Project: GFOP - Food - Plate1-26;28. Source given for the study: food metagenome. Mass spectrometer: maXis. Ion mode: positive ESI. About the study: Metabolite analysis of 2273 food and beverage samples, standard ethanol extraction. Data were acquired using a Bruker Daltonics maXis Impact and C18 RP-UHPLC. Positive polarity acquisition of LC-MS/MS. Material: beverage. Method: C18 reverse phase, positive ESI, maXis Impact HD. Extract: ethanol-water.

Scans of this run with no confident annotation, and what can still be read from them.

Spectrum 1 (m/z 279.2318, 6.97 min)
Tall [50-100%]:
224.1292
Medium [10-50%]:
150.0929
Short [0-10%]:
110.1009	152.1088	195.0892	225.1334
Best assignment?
Ion formula probably C18H31O2+. Some main peaks are unassigned, so the spectrum may be mixed.

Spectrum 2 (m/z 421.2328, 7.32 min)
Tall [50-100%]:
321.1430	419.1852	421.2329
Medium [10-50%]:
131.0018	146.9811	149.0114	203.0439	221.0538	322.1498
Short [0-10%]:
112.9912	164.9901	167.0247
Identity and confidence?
C18H39O7P, seen as [M+Na]+; assigned to Tri(butoxyethyl)phosphate, CCCCOCCOP(=O)(OCCOCCCC)OCCOCCCC.
Chance of each structure for C18H39O7P [M+Na]+: Tri(butoxyethyl)phosphate, CCCCOCCOP(=O)(OCCOCCCC)OCCOCCCC: 91%; something else: 9%
Fragment ions: 421.2329: precursor; 321.1430: C12H27NaO6P+; 221.0538: C6H15NaO5P+; 203.0439: C6H13NaO4P+; 146.9811: C2H5NaO4P+

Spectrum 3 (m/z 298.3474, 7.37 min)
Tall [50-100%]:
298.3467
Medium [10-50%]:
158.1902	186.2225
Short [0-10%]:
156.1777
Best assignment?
Ion formula probably C20H44N+. A better scan would help confirm this.

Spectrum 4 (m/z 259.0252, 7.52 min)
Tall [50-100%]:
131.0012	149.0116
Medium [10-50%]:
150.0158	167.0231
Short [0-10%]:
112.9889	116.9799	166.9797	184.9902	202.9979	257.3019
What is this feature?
Reads as metal adduct ion.

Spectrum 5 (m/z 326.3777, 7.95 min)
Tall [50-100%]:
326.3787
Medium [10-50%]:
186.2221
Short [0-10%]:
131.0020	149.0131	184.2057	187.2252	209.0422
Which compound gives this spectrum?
Composition C22H48N+; not identified further. A better scan would help confirm this.

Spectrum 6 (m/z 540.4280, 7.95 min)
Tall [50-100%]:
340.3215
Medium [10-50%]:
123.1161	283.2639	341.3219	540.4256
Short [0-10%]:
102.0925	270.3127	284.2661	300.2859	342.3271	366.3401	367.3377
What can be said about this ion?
Ion C31H58NO6+, likely [M+H]+ of C31H57NO6; structure open. Likely class: Fatty Acyls.
Chance of each structure for C31H57NO6 [M+H]+: CCCCCCCCCCCCCCCC(=O)OCCN1C(C)(C)CC(OC(=O)CCC(=O)O)CC1(C)C (in silico): 23%; something else: 77%
Fragment ions: 540.4256: precursor; 340.3215: C21H42NO2+; 123.1161: C9H15+

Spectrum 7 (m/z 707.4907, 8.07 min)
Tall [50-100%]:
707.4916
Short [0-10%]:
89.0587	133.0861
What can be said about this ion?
Ion formula probably C35H72NaO12+. This ion alone may not settle the call.
Fragment ions: 707.4916: precursor; 133.0861: C6H13O3+; 89.0587: C4H9O2+

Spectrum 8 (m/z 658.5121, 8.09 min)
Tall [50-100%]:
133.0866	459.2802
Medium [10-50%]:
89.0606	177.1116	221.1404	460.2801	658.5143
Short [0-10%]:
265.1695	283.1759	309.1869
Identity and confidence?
Composition C33H72NO11+; not identified further. A better scan would help confirm this.

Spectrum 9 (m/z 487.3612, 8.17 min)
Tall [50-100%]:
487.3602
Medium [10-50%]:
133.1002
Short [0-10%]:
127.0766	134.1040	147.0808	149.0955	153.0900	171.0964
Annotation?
Ion C25H52NaO7+, likely [M+Na]+ of C25H52O7; structure open. This ion alone may not settle the call.
Fragment ions: 487.3602: precursor; 153.0900: C9H13O2+; 149.0955: C10H13O+; 147.0808: C10H11O+; 133.1002: C10H13+

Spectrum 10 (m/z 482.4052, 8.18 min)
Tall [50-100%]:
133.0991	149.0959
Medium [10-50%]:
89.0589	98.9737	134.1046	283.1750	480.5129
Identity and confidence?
Ion formula probably C25H56NO7+. Some main peaks are unassigned, so the spectrum may be mixed.

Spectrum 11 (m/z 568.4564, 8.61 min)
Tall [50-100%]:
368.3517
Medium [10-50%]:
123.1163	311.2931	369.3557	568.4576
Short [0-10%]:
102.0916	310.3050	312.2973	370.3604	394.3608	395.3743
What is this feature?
Ion C33H62NO6+, likely [M+H]+ of C33H61NO6; structure open.
Chance of each structure for C33H61NO6 [M+H]+: CCCCCCCCCCCCCCCCCC(=O)OCCN1C(C)(C)CC(OC(=O)CCC(=O)O)CC1(C)C (in silico): 21%; something else: 79%
Fragment ions: 568.4576: precursor; 368.3517: C23H46NO2+; 311.2931: C20H39O2+; 123.1163: C9H15+; 102.0916: C5H12NO+

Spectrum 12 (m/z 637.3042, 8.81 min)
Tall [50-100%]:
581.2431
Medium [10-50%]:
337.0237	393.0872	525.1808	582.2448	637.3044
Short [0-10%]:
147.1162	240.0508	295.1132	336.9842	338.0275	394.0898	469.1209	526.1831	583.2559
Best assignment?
Ion formula probably C33H51O8P2+.
Chance of each structure for C33H50O8P2 [M+H]+: CC(C)(C)c1ccc(OP2(=O)OCC3(CO2)COP(=O)(Oc2ccc(C(C)(C)C)cc2C(C)(C)C)OC3)c(C(C)(C)C)c1: 47%; something else: 53%
Fragment ions: 637.3044: precursor; 581.2431: C29H43O8P2+ loss of C4H8; 525.1808: C25H35O8P2+; 393.0872: C15H23O8P2+; 147.1162: C11H15+

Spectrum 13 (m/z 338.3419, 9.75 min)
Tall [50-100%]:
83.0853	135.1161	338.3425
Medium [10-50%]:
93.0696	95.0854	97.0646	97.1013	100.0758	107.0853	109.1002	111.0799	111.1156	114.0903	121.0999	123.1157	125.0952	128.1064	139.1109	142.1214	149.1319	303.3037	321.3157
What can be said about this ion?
Ion C22H44NO+, likely [M+H]+ of C22H43NO; structure open. Likely class: Fatty Acyls.
Fragment ions: 338.3425: precursor; 321.3157: C22H41O+ loss of NH3; 303.3037: C22H39+ loss of H2O + NH3; 149.1319: C11H17+; 142.1214: C8H16NO+; 139.1109: C9H15O+; 135.1161: C10H15+; 128.1064: C7H14NO+; 125.0952: C8H13O+; 123.1157: C9H15+; 121.0999: C9H13+; 114.0903: C6H12NO+; 111.1156: C8H15+; 111.0799: C7H11O+; 109.1002: C8H13+; 107.0853: C8H11+; 100.0758: C5H10NO+; 97.1013: C7H13+; 97.0646: C6H9O+; 95.0854: C7H11+; 93.0696: C7H9+; 83.0853: C6H11+

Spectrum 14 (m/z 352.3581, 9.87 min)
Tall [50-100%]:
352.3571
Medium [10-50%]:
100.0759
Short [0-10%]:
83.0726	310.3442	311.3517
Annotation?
Ion formula probably C23H46NO+.
Fragment ions: 352.3571: precursor; 310.3442: C21H44N+ loss of C2H2O; 100.0759: C5H10NO+

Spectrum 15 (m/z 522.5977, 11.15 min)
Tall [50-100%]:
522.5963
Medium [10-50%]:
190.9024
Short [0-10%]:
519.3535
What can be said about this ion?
Ion formula probably C36H76N+. A better scan would help confirm this.

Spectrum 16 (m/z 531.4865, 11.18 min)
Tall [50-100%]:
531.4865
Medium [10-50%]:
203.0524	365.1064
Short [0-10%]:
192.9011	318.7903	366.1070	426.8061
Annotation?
Composition C32H64N2NaO2+; not identified further. This ion alone may not settle the call.

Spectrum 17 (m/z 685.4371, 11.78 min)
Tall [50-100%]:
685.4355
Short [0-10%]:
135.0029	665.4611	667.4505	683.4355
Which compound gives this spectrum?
Ion formula probably C42H63NaO4P+. This ion alone may not settle the call.

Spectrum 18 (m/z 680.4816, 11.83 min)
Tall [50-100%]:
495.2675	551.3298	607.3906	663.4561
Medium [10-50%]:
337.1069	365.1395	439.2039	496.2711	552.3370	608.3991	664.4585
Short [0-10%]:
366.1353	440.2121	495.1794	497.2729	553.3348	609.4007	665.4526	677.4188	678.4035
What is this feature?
Likely Tris(2,4-di-tert-butylphenyl)phosphate, CC(C)(C)c1ccc(OP(=O)(Oc2ccc(C(C)(C)C)cc2C(C)(C)C)Oc2ccc(C(C)(C)C)cc2C(C)(C)C)c(C(C)(C)C)c1 (C42H63O4P, [M+NH4]+). Likely class: Organic phosphoric acids and derivatives.
Chance of each structure for C42H63O4P [M+NH4]+: Tris(2,4-di-tert-butylphenyl)phosphate, CC(C)(C)c1ccc(OP(=O)(Oc2ccc(C(C)(C)C)cc2C(C)(C)C)Oc2ccc(C(C)(C)C)cc2C(C)(C)C)c(C(C)(C)C)c1: 80%; something else: 20%
Fragment ions: 608.3991: C38H57O4P+•; 607.3906: C38H56O4P+ loss of C4H11N; 552.3370: C34H49O4P+•; 551.3298: C34H48O4P+; 439.2039: C26H32O4P+

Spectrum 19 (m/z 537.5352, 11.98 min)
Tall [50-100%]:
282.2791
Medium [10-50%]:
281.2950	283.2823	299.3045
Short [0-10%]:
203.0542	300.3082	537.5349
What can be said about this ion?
Tentatively N-[2-(hexadecanoylamino)ethyl]hexadecanamide, CCCCCCCCCCCCCCCC(=O)NCCNC(=O)CCCCCCCCCCCCCCC or a related isomer (C34H68N2O2, [M+H]+). Likely class: Fatty Acyls.
Chance of each structure for C34H68N2O2 [M+H]+: N-[2-(hexadecanoylamino)ethyl]hexadecanamide, CCCCCCCCCCCCCCCC(=O)NCCNC(=O)CCCCCCCCCCCCCCC: 68%; something else: 32%
Fragment ions: 537.5349: precursor; 299.3045: C18H39N2O+; 282.2791: C18H36NO+; 281.2950: C18H37N2+

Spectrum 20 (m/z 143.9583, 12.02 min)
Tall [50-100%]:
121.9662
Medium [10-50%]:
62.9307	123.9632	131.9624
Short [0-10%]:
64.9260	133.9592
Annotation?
Reads as inorganic or metal-containing ion.

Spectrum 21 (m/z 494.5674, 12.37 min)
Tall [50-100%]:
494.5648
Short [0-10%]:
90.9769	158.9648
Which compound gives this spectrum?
Ion formula probably C34H72N+. A better scan would help confirm this.

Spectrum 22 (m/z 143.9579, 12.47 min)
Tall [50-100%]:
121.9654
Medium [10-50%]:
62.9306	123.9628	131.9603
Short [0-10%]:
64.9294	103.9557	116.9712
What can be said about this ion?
Reads as inorganic or metal-containing ion.
